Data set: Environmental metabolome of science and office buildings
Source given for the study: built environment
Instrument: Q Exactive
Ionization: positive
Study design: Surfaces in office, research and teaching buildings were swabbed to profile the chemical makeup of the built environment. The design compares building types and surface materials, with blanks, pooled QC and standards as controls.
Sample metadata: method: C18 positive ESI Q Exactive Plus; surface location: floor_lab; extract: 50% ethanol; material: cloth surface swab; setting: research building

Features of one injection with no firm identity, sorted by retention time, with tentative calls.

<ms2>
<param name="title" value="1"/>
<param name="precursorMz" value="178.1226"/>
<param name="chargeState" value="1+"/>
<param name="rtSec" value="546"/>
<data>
<Peak x="178.1223" intensity="100" label="precursor"/>
<Peak x="119.0491" intensity="30" label="C8H7O+"/>
<Peak x="58.0654" intensity="12" label="C3H8N+"/>
<Peak x="155.9744" intensity="11"/>
<Peak x="88.0214" intensity="10"/>
<Peak x="147.0438" intensity="10"/>
<Peak x="137.0817" intensity="6"/>
<Peak x="161.0594" intensity="6"/>
<Peak x="91.0540" intensity="5" label="C7H7+"/>
<Peak x="136.0866" intensity="3"/>
<Peak x="137.0596" intensity="3"/>
<Peak x="138.0656" intensity="3"/>
<Peak x="160.0752" intensity="2"/>
<Peak x="138.0546" intensity="2"/>
<Peak x="133.0644" intensity="2" label="C9H9O+"/>
<Peak x="137.0710" intensity="2"/>
<Peak x="121.1009" intensity="2" label="C9H13+"/>
<Peak x="119.0854" intensity="2" label="C9H11+"/>
</data>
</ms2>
C11H16NO+; most likely C11H15NO as [M+H]+. No structure assigned.

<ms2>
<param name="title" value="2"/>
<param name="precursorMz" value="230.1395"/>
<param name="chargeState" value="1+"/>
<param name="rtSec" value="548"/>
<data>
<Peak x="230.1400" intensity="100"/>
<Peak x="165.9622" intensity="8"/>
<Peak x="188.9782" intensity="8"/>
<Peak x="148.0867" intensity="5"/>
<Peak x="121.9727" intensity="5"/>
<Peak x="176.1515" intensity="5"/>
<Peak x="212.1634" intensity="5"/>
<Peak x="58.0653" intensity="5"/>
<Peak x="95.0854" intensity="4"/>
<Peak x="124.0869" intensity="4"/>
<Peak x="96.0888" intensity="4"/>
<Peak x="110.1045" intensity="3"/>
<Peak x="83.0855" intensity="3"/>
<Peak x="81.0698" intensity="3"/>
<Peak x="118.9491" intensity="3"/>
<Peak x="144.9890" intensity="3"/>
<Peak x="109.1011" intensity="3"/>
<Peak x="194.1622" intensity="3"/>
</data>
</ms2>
The ion is C12H16N5+. A better scan would help confirm this.

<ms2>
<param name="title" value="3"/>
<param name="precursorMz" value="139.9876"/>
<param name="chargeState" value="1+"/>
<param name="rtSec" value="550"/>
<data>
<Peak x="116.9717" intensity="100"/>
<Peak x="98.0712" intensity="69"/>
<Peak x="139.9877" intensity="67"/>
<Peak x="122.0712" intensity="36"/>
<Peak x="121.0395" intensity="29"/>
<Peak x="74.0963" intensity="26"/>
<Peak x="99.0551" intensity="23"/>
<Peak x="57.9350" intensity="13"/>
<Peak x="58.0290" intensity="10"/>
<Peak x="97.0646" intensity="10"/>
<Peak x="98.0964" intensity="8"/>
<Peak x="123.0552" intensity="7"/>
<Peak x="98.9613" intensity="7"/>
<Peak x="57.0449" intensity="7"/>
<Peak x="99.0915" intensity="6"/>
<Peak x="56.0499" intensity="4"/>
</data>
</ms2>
Likely inorganic or metal-containing ion. A better scan would help confirm this.

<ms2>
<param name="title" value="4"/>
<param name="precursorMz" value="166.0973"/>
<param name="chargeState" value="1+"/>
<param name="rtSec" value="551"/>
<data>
<Peak x="124.0868" intensity="100" label="C6H10N3+"/>
<Peak x="166.0970" intensity="55" label="precursor"/>
<Peak x="125.0820" intensity="32"/>
<Peak x="83.0602" intensity="16" label="C4H7N2+"/>
<Peak x="148.0866" intensity="15" label="C8H10N3+"/>
<Peak x="142.9668" intensity="10"/>
<Peak x="125.0710" intensity="7" label="C6H9N2O+"/>
<Peak x="59.0606" intensity="6" label="C2H7N2+"/>
<Peak x="125.0902" intensity="6"/>
<Peak x="107.0602" intensity="6" label="C6H7N2+"/>
<Peak x="84.0443" intensity="6" label="C4H6NO+"/>
<Peak x="125.9721" intensity="5"/>
<Peak x="149.0819" intensity="4"/>
</data>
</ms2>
C8H12N3O+; most likely C8H11N3O as [M+H]+. No structure assigned.
Ranked candidates for C8H11N3O [M+H]+: 0.09 N-(2,5-dimethylpyrimidin-4-yl)acetamide, CC(=O)Nc1nc(C)ncc1C (in silico); 0.04 CC(=O)Nc1cnc(C)nc1C (in silico); 0.04 CC(=O)Nc1nc(C)cnc1C (in silico); 0.83 not listed

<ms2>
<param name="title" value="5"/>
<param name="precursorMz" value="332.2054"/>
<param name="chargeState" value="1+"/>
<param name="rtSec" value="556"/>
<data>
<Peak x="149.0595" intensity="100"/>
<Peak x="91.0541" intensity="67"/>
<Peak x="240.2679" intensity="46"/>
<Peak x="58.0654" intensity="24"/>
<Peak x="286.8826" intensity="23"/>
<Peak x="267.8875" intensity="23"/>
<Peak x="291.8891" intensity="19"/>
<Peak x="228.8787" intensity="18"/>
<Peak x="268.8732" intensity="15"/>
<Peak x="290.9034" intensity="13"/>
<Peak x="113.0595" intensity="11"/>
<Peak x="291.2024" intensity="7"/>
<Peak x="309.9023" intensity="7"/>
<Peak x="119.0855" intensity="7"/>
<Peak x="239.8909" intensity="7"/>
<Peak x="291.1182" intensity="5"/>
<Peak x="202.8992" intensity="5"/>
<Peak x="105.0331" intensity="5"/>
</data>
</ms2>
By mass alone: 119.0855 C9H11+, 113.0595 C6H9O2+, 91.0541 C7H7+, 58.0654 C3H8N+. No confident formula. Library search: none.

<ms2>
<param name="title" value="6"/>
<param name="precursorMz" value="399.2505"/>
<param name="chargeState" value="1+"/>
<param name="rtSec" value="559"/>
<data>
<Peak x="199.0727" intensity="100" label="C6H16O5P+"/>
<Peak x="57.0701" intensity="77" label="C4H9+ (*CCCC)"/>
<Peak x="299.1612" intensity="50" label="C12H28O6P+ (*OP(=O)(OCCOCCCC)OCCOCCCC)"/>
<Peak x="101.0960" intensity="43" label="C6H13O+ (*CCOCCCC)"/>
<Peak x="372.2067" intensity="38"/>
<Peak x="83.0854" intensity="38" label="C6H11+"/>
<Peak x="55.0545" intensity="33" label="C4H7+"/>
<Peak x="311.2944" intensity="33"/>
<Peak x="115.9637" intensity="18"/>
<Peak x="143.0100" intensity="15" label="C2H8O5P+"/>
<Peak x="117.9594" intensity="15"/>
<Peak x="98.9840" intensity="15" label="H4O4P+"/>
<Peak x="95.0855" intensity="11" label="C7H11+"/>
<Peak x="81.0698" intensity="10" label="C6H9+"/>
<Peak x="142.1224" intensity="9"/>
<Peak x="71.0855" intensity="9" label="C5H11+"/>
<Peak x="156.9905" intensity="9" label="C2H6O6P+"/>
<Peak x="109.1010" intensity="9" label="C8H13+"/>
</data>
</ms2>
[M+H]+ of C18H39O7P, probably Tri(butoxyethyl)phosphate, CCCCOCCOP(=O)(OCCOCCCC)OCCOCCCC.
Ranked candidates for C18H39O7P [M+H]+: 0.76 Tri(butoxyethyl)phosphate, CCCCOCCOP(=O)(OCCOCCCC)OCCOCCCC; 0.24 not listed

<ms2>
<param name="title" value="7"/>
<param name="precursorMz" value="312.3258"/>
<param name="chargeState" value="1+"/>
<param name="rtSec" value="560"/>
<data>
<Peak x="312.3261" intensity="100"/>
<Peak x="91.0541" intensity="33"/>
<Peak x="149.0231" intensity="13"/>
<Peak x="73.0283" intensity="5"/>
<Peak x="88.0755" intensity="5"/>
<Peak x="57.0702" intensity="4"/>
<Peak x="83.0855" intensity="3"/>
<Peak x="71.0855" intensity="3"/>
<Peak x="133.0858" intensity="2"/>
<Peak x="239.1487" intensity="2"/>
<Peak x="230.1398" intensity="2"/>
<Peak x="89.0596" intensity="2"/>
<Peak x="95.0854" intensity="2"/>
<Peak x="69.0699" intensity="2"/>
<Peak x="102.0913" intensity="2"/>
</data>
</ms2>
The ion is C20H42NO+. Possibly formed in the source.

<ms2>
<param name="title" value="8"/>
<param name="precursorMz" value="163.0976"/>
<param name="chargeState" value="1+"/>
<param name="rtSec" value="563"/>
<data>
<Peak x="163.0975" intensity="100" label="precursor"/>
<Peak x="105.0334" intensity="66"/>
<Peak x="122.0712" intensity="31" label="C6H8N3+"/>
<Peak x="123.0792" intensity="16" label="C6H9N3+•"/>
<Peak x="82.0525" intensity="12"/>
<Peak x="81.0447" intensity="12" label="C4H5N2+"/>
<Peak x="140.0818" intensity="9"/>
<Peak x="54.0341" intensity="9" label="C3H4N+"/>
<Peak x="136.0869" intensity="7" label="C7H10N3+"/>
<Peak x="131.0491" intensity="5"/>
<Peak x="106.0367" intensity="4"/>
<Peak x="107.0855" intensity="3"/>
<Peak x="95.0602" intensity="3" label="C5H7N2+"/>
<Peak x="121.1013" intensity="3"/>
</data>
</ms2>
The ion is C8H11N4+.
